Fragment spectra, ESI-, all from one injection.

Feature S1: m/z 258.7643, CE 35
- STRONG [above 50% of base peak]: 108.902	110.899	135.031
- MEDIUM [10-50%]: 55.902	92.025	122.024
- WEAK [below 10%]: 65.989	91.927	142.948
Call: Not annotated. The spectrum may be mixed. Retention 143 s.

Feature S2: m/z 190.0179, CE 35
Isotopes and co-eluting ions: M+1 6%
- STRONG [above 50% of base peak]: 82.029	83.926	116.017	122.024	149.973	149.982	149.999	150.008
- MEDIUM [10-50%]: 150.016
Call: Best ion formula, uncertain: C6H8NO4S-. This scan alone may not settle the call. Confidence 0.87. Retention 143 s.
Peak formulas, by exact mass: 82.029 = C4H4NO- (C2H4O3S lost) | 116.017 = C4H6NOS- (C2H2O3 lost) | 122.024 = C6H4NO2- (H4O2S lost)

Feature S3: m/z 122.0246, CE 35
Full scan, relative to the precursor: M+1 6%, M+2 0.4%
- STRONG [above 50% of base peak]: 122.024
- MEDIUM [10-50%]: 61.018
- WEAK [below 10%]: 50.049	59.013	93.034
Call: Composition C6H4NO2-; not identified further. This scan alone may not settle the call. Retention 143 s.

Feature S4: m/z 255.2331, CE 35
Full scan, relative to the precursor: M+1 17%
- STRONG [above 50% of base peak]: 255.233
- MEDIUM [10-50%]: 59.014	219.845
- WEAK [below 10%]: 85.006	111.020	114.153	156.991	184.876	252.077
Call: Ion C16H31O2-, likely [M-H]- of C16H32O2; structure open. Retention 143 s.

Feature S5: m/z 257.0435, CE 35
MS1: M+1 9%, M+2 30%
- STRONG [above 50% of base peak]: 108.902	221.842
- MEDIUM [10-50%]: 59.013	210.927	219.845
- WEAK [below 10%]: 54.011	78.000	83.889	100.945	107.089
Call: Likely inorganic or metal-containing ion. Confidence 0.80. Retention 143 s.

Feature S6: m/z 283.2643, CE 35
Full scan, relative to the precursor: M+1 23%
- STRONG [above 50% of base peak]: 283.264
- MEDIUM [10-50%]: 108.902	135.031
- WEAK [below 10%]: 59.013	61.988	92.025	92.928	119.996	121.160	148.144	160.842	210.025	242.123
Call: Composition C18H35O2-; not identified further. Retention 144 s.

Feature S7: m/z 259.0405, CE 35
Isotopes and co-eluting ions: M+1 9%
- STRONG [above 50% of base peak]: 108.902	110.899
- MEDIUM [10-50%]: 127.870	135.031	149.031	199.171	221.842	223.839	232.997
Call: Likely inorganic or metal-containing ion. Confidence 0.80. Retention 144 s.

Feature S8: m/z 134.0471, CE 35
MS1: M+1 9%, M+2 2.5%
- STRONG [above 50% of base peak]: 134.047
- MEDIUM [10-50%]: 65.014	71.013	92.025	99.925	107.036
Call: [M-H]- of C5H5N5, probably Adenine, Nc1nc[nH]c2ncnc1-2. Confidence 0.74. Retention 144 s.
Peak formulas, by exact mass: 65.014 = C3HN2- (C2H3N3 lost) | 92.025 = C4H2N3- (CH2N2 lost) | 107.036 = C4H3N4- (HCN lost) | 134.047 = C5H4N5- precursor
Structure candidates for C5H5N5 [M-H]-, most likely first: Adenine, Nc1nc[nH]c2ncnc1-2 (74%) | something else (26%)

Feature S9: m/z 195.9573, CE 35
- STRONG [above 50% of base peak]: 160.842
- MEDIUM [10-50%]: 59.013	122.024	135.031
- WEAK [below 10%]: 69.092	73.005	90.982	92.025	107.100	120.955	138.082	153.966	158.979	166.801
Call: No annotation. The spectrum may be mixed. Retention 144 s.

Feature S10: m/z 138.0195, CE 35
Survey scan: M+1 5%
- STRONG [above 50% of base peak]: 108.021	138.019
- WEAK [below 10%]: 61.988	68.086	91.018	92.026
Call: Ion C6H4NO3-, likely [M-H]- of C6H5NO3; structure open. Retention 145 s.

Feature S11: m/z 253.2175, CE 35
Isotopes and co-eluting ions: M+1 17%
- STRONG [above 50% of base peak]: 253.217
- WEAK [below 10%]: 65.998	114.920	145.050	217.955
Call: Best ion formula, uncertain: C16H29O2-. Retention 145 s.

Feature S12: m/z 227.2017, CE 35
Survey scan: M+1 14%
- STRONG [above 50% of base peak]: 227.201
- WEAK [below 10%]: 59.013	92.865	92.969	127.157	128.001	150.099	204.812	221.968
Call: Composition C14H27O2-; not identified further. Retention 145 s.

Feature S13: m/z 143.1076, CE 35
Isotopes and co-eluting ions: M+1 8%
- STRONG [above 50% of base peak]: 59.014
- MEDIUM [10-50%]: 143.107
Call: Ion C8H15O2-, likely [M-H]- of C8H16O2; structure open. Confidence 0.80. Retention 147 s.
Peak formulas, by exact mass: 59.014 = C2H3O2- (C6H12 lost) | 143.107 = C8H15O2- precursor
Structure candidates for C8H16O2 [M-H]-, most likely first: Hexyl acetate, CCCCCCOC(C)=O (25%) | something else (75%)

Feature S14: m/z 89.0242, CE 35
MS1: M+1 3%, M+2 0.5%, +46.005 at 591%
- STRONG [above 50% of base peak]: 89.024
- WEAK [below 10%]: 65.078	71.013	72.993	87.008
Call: Ion C3H5O3-, likely [M-H]- of C3H6O3; structure open. Confidence 0.79. Retention 147 s.
Peak formulas, by exact mass: 71.013 = C3H3O2- (H2O lost) | 72.993 = C2HO3- (CH4 lost) | 89.024 = C3H5O3- precursor
Structure candidates for C3H6O3 [M-H]-, most likely first: Lactic acid, CC(O)C(=O)O (26%) | Dihydroxyacetone, O=C(CO)CO (13%) | 1,1-dihydroxypropan-2-one, CC(=O)C(O)O (5%) | something else (56%)

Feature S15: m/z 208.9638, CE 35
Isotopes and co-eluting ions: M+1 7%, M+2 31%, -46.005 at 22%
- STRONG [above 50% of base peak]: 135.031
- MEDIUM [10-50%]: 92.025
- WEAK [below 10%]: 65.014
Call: No confident match or formula. Retention 147 s.

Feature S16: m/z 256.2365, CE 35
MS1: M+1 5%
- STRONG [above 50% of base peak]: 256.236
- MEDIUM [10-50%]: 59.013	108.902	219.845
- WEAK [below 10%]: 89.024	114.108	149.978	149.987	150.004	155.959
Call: Best ion formula, uncertain: C16H31O2-. The selected precursor is its M+1 isotope peak. Retention 148 s.

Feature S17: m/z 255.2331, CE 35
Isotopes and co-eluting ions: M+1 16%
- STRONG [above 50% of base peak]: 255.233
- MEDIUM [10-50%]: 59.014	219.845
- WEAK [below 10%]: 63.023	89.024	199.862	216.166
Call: Ion C16H31O2-, likely [M-H]- of C16H32O2; structure open. Confidence 0.74. Retention 149 s.
Peak formulas, by exact mass: 59.014 = C2H3O2- (C14H28 lost) | 255.233 = C16H31O2- precursor

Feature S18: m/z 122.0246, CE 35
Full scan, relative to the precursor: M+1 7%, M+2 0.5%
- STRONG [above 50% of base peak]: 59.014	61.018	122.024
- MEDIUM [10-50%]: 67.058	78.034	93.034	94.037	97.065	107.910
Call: Ion C6H4NO2-, likely [M-H]- of C6H5NO2; structure open. Retention 149 s.

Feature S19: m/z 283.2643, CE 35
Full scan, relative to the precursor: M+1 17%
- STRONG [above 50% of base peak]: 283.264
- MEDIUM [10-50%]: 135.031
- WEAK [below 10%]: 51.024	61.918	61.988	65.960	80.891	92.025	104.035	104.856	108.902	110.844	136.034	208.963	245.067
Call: Composition C18H35O2-; not identified further. Retention 149 s.

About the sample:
Organism or sample type: Vibrio cholerae
MS platform: Thermo Fusion Orbitrap
Study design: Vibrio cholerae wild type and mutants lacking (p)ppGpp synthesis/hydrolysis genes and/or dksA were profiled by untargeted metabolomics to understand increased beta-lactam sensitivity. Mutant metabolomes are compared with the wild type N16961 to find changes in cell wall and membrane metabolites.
Strain: N16961 background
Method: hilic neg
Material: bacterial cells
Run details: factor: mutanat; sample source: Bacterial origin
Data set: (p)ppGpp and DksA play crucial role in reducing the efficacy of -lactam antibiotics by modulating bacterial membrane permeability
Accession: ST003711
